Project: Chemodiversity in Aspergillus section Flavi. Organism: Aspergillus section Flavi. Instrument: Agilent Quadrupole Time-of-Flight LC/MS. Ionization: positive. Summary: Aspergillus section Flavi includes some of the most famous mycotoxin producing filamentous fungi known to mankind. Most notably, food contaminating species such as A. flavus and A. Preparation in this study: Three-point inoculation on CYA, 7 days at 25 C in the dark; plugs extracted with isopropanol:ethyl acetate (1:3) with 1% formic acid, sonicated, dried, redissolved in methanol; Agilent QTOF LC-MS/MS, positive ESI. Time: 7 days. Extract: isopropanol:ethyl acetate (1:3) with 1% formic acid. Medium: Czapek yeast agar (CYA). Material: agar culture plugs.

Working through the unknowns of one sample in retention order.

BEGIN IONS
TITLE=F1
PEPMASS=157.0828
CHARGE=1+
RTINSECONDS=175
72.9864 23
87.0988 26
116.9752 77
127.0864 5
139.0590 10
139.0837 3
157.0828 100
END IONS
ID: Likely inorganic or metal-containing ion. This scan alone may not settle the call.

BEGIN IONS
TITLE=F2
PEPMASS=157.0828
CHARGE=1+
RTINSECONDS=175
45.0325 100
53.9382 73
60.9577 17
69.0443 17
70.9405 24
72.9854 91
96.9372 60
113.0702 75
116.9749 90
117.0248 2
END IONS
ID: Likely inorganic or metal-containing ion. This scan alone may not settle the call.

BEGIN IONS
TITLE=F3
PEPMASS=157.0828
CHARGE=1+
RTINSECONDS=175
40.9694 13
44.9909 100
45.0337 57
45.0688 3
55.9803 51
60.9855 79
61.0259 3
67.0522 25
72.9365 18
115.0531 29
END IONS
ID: Likely inorganic or metal-containing ion. This scan alone may not settle the call.

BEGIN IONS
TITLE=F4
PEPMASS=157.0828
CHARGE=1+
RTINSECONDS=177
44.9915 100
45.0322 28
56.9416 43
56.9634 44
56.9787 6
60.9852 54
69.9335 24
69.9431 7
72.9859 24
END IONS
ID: Likely inorganic or metal-containing ion. This scan alone may not settle the call.

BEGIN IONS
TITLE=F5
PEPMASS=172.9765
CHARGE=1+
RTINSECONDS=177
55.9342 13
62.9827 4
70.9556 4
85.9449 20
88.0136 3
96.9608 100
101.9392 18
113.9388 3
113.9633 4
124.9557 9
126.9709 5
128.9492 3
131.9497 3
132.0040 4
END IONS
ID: Likely inorganic or metal-containing ion.

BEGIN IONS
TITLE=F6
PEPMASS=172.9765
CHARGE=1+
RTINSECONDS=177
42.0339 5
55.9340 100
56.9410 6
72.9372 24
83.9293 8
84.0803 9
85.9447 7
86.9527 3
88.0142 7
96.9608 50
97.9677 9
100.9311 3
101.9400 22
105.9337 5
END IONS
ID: Likely inorganic or metal-containing ion.

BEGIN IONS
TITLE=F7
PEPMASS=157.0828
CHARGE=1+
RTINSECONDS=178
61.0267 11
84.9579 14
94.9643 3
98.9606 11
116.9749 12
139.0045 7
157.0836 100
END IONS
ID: Likely inorganic or metal-containing ion. This scan alone may not settle the call.

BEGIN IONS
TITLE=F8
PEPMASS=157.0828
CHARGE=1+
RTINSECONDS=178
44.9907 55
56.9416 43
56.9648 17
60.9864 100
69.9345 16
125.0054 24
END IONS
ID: Likely inorganic or metal-containing ion. This scan alone may not settle the call.

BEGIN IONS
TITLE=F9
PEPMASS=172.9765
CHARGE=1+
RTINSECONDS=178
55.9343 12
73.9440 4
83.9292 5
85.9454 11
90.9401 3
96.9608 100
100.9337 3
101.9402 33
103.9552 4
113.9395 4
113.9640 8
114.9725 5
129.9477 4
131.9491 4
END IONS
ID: Likely inorganic or metal-containing ion.

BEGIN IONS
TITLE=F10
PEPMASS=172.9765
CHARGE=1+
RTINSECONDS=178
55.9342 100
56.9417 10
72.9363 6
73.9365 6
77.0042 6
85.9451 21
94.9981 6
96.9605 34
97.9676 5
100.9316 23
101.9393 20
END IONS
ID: Likely inorganic or metal-containing ion.

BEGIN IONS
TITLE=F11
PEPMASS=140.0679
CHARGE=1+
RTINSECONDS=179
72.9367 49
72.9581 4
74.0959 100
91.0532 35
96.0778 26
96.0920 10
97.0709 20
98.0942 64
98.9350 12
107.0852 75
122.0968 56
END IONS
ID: Tentative composition C5H11NNaO2+. This scan alone may not settle the call. Much of the strong signal is not assigned to this ion.

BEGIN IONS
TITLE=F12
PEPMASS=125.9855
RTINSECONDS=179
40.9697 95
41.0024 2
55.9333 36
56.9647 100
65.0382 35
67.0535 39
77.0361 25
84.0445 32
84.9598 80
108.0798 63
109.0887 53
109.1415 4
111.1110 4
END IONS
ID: Likely inorganic or metal-containing ion. This scan alone may not settle the call.

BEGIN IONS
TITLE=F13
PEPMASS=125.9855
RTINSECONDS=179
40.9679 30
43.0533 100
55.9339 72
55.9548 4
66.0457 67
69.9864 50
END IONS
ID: Likely inorganic or metal-containing ion. This scan alone may not settle the call.

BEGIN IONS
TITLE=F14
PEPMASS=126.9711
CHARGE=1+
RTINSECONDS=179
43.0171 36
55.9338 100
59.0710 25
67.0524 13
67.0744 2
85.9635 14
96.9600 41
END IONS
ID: Precursor loses CH2O to 96.9600. No confident formula. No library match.

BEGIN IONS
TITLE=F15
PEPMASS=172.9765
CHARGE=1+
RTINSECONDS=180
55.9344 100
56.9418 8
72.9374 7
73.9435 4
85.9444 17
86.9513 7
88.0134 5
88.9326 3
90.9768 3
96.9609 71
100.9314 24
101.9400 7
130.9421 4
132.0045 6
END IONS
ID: Likely inorganic or metal-containing ion.

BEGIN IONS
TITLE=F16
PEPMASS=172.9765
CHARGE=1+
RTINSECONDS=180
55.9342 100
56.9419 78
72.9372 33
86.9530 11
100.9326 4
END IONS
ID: Likely inorganic or metal-containing ion.

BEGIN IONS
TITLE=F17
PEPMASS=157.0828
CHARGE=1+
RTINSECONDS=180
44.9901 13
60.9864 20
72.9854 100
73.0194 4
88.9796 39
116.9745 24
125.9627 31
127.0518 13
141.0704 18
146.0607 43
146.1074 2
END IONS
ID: Likely inorganic or metal-containing ion. This scan alone may not settle the call.

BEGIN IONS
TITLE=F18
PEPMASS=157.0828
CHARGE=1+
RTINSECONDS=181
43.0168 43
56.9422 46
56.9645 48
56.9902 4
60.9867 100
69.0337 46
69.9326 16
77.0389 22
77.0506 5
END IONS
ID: No confident formula. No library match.

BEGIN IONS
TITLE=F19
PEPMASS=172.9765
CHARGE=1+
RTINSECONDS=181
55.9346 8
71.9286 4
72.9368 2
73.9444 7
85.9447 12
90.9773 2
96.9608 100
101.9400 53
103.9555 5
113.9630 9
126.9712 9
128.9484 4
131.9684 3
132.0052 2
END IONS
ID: Likely inorganic or metal-containing ion.

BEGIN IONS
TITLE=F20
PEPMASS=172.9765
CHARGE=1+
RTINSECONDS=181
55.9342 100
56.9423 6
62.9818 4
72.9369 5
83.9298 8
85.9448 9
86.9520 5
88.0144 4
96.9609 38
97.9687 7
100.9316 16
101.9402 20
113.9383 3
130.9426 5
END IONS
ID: Likely inorganic or metal-containing ion.

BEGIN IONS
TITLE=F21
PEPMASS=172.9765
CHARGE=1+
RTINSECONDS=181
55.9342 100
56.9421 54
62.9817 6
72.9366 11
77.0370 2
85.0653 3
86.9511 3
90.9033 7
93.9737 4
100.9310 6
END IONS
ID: Likely inorganic or metal-containing ion.

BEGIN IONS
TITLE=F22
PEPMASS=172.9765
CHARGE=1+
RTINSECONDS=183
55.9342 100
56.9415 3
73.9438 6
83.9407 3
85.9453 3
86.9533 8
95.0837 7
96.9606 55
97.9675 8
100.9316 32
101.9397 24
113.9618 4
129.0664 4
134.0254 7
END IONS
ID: Likely inorganic or metal-containing ion.

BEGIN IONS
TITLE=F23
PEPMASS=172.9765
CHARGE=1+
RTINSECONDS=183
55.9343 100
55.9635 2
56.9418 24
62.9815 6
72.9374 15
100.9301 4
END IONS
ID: Likely inorganic or metal-containing ion.

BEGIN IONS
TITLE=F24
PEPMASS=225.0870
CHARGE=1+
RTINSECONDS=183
60.0809 2
74.0590 4
94.0717 9
97.9430 5
98.9465 19
111.9605 16
133.0748 87 C8H9N2+
147.0532 9
153.0665 9
161.0705 17 C9H9N2O+
165.0591 5
179.0802 86 C9H11N2O2+
179.1329 3
207.0758 100 C10H11N2O3+
END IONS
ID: Tentative composition C10H13N2O4+. The call may need more than this one scan.
Possible structures for C10H12N2O4 [M+H]+ (probability): 3-[5-(2-carboxyethyl)pyrazin-2-yl]propanoic acid, O=C(O)CCc1cnc(CCC(=O)O)cn1, p=0.18; none of these, p=0.82

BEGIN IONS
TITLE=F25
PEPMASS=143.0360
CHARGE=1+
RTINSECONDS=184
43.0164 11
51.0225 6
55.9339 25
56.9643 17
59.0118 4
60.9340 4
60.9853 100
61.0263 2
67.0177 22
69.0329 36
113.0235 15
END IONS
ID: By mass alone: 113.0235 C5H5O3+, 67.0177 C4H3O+, 51.0225 C4H3+. No confident formula. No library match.

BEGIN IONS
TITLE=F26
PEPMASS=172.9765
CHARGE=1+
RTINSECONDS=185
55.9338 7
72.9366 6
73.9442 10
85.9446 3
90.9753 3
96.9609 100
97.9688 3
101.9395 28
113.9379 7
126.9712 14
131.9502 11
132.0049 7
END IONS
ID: Likely inorganic or metal-containing ion.

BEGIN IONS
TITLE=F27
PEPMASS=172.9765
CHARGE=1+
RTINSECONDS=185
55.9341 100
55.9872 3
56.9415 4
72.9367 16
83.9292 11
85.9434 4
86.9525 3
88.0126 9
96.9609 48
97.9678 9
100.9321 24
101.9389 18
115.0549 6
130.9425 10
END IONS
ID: Likely inorganic or metal-containing ion.

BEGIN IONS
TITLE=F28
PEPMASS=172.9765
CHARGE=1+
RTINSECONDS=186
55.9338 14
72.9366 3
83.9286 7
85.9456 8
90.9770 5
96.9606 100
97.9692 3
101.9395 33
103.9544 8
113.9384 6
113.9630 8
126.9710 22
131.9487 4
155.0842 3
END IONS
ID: Likely inorganic or metal-containing ion.

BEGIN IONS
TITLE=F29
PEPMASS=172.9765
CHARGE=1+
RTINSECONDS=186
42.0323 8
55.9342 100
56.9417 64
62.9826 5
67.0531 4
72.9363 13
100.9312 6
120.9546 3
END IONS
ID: Likely inorganic or metal-containing ion.
